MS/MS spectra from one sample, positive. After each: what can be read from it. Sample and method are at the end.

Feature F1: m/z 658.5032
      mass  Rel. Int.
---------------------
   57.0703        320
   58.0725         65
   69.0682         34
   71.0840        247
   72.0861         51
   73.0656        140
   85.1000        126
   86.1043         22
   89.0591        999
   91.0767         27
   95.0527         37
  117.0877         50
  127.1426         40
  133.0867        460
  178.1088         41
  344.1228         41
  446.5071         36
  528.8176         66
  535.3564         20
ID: Tentatively C13-Alcohol-10-ethoxylate, CCCCCCCCCCCCCOCCOCCOCCOCCOCCOCCOCCOCCOCCOCCO or a related isomer (C33H68O11, [M+NH4]+). Eluted at 2.7 min.
Assigned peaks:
- m/z 133.0867 C6H13O3+
- m/z 89.0591 C4H9O2+
- m/z 85.1000 C6H13+
- m/z 73.0656 C4H9O+
- m/z 71.0840 C5H11+
- m/z 57.0703 C4H9+
Chance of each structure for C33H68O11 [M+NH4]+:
- C13-Alcohol-10-ethoxylate, CCCCCCCCCCCCCOCCOCCOCCOCCOCCOCCOCCOCCOCCOCCO (0.38)
- CC(C)CCCCCCCCCCOCCOCCOCCOCCOCCOCCOCCOCCOCCOCCO (0.04)
- something else (0.58)

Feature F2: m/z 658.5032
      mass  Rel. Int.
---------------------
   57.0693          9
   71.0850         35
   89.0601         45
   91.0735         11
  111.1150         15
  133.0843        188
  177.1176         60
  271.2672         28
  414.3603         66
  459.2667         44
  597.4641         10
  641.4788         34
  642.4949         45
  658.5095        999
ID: C33H72NO11+; most likely C33H68O11 as [M+NH4]+. No structure assigned. A better scan would help confirm this. Eluted at 2.7 min.
Assigned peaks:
- m/z 658.5095 precursor
- m/z 641.4788 C33H69O11+
- m/z 133.0843 C6H13O3+
- m/z 111.1150 C8H15+
- m/z 91.0735 C4H11O2+
- m/z 89.0601 C4H9O2+
- m/z 71.0850 C5H11+
- m/z 57.0693 C4H9+
Chance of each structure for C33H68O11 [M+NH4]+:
- C13-Alcohol-10-ethoxylate, CCCCCCCCCCCCCOCCOCCOCCOCCOCCOCCOCCOCCOCCOCCO (0.31)
- CCCCCCCCCCCCOCCOCCCOCCOCCOCCOCCOCCOCCOCCOCCO (0.03)
- CC(C)CCCCCCCCCCOCCOCCOCCOCCOCCOCCOCCOCCOCCOCCO (0.03)
- CCCCCCCOCCOCCOCCOCCOCCOCCOCCOCCOCCOCCOCCCCCC (0.03)
- something else (0.60)

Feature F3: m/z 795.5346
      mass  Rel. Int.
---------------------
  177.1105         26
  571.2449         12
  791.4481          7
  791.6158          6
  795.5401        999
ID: C39H80NaO14+; most likely C39H80O14 as [M+Na]+. No structure assigned. Class: Organooxygen compounds. Another ion of the same compound would help confirm this. Eluted at 2.6 min.
Assigned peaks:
- m/z 795.5401 precursor
- m/z 177.1105 C8H17O4+

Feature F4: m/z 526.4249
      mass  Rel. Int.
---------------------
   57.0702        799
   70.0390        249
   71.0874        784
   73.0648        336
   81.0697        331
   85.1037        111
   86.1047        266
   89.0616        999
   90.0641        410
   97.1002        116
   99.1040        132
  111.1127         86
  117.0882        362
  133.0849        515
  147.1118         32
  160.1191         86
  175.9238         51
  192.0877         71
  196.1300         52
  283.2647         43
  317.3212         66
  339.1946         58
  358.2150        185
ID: Best ion formula, uncertain: C34H56NO3+. A better scan would help confirm this. Much of the strong signal is not assigned to this ion. Eluted at 2.7 min.

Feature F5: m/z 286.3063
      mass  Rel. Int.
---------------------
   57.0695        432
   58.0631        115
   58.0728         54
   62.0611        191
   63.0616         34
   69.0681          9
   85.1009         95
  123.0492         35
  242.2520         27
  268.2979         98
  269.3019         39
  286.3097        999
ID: C18H40NO+; most likely C18H39NO as [M+H]+. No structure assigned. Eluted at 2.6 min.
Assigned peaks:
- m/z 286.3097 precursor
- m/z 268.2979 C18H38N+
- m/z 85.1009 C6H13+
- m/z 62.0611 C2H8NO+
- m/z 57.0695 C4H9+

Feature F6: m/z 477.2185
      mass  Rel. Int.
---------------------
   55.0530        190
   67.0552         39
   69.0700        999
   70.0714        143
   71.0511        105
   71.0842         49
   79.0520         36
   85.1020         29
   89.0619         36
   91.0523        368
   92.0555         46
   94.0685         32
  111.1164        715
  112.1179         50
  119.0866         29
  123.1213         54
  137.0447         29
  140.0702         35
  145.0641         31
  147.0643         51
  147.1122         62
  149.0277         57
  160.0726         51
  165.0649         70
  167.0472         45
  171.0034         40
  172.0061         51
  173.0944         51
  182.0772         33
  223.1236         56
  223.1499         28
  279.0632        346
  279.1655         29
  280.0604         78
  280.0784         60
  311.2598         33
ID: Tentatively CC(C)C(=O)OCC(C)(C)C(OC(=O)c1ccccc1C(=O)OCc1ccccc1)C(C)C or a related isomer (C27H34O6, [M+Na]+). A better scan would help confirm this. Eluted at 2.8 min.
Assigned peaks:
- m/z 147.0643 C6H11O4+
- m/z 111.1164 C8H15+
- m/z 71.0842 C5H11+
- m/z 69.0700 C5H9+
- m/z 55.0530 C4H7+
Chance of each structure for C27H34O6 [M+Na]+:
- CC(C)C(=O)OCC(C)(C)C(OC(=O)c1ccccc1C(=O)OCc1ccccc1)C(C)C (0.50)
- CCCC(=O)OCC(C)(C)C(OC(=O)c1ccccc1C(=O)OCc1ccccc1)C(C)C (0.07)
- something else (0.43)

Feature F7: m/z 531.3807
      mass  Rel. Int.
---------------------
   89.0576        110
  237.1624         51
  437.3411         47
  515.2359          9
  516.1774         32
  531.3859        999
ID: Best ion formula, uncertain: C27H56NaO8+. Another ion of the same compound would help confirm this. Eluted at 2.7 min.

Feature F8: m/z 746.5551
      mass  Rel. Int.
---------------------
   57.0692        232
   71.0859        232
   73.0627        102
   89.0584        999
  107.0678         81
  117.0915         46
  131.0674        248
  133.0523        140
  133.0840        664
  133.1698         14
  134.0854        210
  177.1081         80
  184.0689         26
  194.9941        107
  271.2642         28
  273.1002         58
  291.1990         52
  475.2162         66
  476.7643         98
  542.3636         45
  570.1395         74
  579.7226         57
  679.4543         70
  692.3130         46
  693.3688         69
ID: C37H80NO13+; most likely C37H76O13 as [M+NH4]+. No structure assigned. A better scan would help confirm this. Eluted at 2.7 min.
Assigned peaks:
- m/z 133.0840 C6H13O3+
- m/z 117.0915 C6H13O2+
- m/z 89.0584 C4H9O2+
- m/z 71.0859 C5H11+
- m/z 57.0692 C4H9+
Chance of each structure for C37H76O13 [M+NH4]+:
- CCCCCCCCCCCCCOCCOCCOCCOCCOCCOCCOCCOCCOCCOCCOCCOCCO (0.27)
- CC(C)CCCCCCCCCCOCCOCCOCCOCCOCCOCCOCCOCCOCCOCCOCCOCCO (0.05)
- something else (0.68)

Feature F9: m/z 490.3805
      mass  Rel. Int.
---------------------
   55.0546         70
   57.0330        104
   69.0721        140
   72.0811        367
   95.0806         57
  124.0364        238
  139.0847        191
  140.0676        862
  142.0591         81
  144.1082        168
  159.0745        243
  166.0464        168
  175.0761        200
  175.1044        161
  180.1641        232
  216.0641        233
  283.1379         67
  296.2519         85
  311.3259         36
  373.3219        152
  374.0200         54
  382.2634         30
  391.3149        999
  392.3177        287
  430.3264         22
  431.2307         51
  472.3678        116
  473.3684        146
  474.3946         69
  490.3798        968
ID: Precursor loses H2O to 472.3678. Small ions: 142.0591 C5H8N3O2+, 72.0811 C4H10N+, 57.0330 C3H5O+, 55.0546 C4H7+. Eluted at 2.7 min.

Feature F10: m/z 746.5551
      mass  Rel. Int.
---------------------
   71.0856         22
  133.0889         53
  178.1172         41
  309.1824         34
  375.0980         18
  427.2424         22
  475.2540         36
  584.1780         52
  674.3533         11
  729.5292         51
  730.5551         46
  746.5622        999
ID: Best ion formula, uncertain: C37H80NO13+. A better scan would help confirm this. Eluted at 2.7 min.

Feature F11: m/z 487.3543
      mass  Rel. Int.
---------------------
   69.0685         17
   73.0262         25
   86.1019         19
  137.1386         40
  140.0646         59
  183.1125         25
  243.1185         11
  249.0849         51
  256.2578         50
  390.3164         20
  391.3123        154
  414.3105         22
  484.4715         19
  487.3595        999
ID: Best ion formula, uncertain: C25H52NaO7+. Another ion of the same compound would help confirm this. Eluted at 2.7 min.

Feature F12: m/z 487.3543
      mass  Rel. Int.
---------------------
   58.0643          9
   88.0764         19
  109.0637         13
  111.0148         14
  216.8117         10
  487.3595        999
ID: Best ion formula, uncertain: C25H52NaO7+. Another ion of the same compound would help confirm this. Eluted at 2.7 min.

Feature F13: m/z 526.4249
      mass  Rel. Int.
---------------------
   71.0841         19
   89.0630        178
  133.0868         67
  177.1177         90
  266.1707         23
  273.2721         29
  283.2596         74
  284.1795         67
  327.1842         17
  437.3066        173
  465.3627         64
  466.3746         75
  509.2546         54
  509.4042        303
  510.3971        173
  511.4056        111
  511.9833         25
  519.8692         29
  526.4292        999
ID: Best ion formula, uncertain: C34H56NO3+. A better scan would help confirm this. Eluted at 2.7 min.

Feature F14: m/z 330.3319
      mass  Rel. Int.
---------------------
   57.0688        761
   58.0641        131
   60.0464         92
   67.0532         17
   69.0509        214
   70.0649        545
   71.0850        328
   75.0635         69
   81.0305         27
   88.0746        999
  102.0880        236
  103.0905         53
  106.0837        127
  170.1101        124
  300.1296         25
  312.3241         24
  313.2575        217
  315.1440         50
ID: Tentatively 2-[hexadecyl(2-hydroxyethyl)amino]ethanol, CCCCCCCCCCCCCCCCN(CCO)CCO or a related isomer (C20H43NO2, [M+H]+). Eluted at 2.6 min.
Assigned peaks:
- m/z 88.0746 C4H10NO+
- m/z 71.0850 C5H11+
- m/z 70.0649 C4H8N+
- m/z 58.0641 C3H8N+
- m/z 57.0688 C4H9+
Chance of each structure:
- 2-[hexadecyl(2-hydroxyethyl)amino]ethanol, CCCCCCCCCCCCCCCCN(CCO)CCO as [M+H]+ (0.52)
- eicosanoate, CCCCCCCCCCCCCCCCCCCC(=O)O as [M+NH4]+ (0.04)
- something else (0.44)

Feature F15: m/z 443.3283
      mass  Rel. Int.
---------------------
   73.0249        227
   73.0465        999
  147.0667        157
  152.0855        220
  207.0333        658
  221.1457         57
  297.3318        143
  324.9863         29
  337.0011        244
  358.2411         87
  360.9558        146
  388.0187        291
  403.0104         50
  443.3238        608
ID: Reads as siloxane background ion. A better scan would help confirm this. Eluted at 2.8 min.

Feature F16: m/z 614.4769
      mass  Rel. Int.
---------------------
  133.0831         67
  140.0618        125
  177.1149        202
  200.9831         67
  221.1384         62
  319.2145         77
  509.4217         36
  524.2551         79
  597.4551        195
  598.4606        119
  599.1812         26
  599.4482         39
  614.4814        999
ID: Best ion formula, uncertain: C31H68NO10+. A better scan would help confirm this. Eluted at 2.7 min.
Assigned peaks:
- m/z 614.4814 precursor
- m/z 597.4551 C31H65O10+
- m/z 221.1384 C10H21O5+

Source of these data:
Species: Antarctic bacteria
Instrument: Agilent QTOF
Preparation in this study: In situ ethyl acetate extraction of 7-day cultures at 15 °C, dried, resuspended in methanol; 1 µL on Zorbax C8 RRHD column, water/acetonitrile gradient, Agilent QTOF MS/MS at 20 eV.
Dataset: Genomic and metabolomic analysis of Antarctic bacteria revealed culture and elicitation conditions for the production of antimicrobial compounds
Keywords: Metabolome, Antarctic, Bacteria
MassIVE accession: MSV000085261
